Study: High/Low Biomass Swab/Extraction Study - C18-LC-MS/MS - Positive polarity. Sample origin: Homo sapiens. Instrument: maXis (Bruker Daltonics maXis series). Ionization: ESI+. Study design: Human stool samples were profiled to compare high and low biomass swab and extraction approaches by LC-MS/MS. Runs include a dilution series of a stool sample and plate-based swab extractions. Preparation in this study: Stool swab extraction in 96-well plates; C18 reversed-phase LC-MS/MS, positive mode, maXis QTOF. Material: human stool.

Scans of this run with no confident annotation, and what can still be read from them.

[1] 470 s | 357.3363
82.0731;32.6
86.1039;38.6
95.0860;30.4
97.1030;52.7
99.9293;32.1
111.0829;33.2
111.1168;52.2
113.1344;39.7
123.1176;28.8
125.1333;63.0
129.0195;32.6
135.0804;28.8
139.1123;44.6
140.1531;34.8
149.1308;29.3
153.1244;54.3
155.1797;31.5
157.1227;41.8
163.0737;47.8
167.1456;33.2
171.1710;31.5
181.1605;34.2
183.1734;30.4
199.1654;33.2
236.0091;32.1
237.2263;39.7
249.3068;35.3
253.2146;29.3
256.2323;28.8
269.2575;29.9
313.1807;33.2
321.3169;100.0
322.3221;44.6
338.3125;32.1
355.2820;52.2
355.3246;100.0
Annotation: Tentative composition C22H45O3+. Much of the strong signal is not assigned to this ion.

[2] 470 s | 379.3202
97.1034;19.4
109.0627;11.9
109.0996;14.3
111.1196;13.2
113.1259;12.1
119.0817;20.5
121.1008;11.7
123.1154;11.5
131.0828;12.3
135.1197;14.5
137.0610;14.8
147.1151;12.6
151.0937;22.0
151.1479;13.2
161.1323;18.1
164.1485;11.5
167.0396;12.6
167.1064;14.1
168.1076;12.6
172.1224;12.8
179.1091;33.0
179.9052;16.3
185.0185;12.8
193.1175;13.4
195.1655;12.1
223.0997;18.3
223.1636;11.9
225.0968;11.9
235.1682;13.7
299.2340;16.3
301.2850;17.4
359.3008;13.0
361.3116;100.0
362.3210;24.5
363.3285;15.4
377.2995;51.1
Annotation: Tentative composition C24H43O3+. Much of the strong signal is not assigned to this ion.

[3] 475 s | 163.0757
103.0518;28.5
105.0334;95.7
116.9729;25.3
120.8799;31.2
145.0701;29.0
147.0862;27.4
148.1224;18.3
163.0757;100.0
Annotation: [M+H]+ of C10H10O2; best candidate, uncertain: Benzoylacetone, CC(=O)CC(=O)c1ccccc1.
